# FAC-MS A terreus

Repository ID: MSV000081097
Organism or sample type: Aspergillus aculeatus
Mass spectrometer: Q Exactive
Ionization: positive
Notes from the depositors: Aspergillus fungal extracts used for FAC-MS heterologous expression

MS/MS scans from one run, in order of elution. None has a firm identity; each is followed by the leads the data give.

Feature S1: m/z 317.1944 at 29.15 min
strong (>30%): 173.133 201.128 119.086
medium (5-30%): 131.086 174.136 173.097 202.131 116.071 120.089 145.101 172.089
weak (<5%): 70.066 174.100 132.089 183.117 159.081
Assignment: Tentative composition C19H26NO3+. What was isolated is the M+1 isotope of that ion.

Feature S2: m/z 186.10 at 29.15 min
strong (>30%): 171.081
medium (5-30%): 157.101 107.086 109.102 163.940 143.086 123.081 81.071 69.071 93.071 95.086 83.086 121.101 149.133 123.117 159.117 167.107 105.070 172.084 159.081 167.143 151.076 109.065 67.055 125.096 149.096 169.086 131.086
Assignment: Fragments with one fitting formula: 125.096 C8H13O+, 123.081 C8H11O+, 121.101 C9H13+, 109.102 C8H13+, 109.065 C7H9O+, 107.086 C8H11+, 105.070 C8H9+, 95.086 C7H11+, 93.071 C7H9+, 83.086 C6H11+, 81.071 C6H9+, 69.071 C5H9+, 67.055 C5H7+.

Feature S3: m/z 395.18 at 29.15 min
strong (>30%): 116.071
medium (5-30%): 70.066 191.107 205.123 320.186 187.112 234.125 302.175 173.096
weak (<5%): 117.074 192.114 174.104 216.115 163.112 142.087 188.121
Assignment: Fragments with one fitting formula: 116.071 C5H10NO2+, 70.066 C4H8N+.
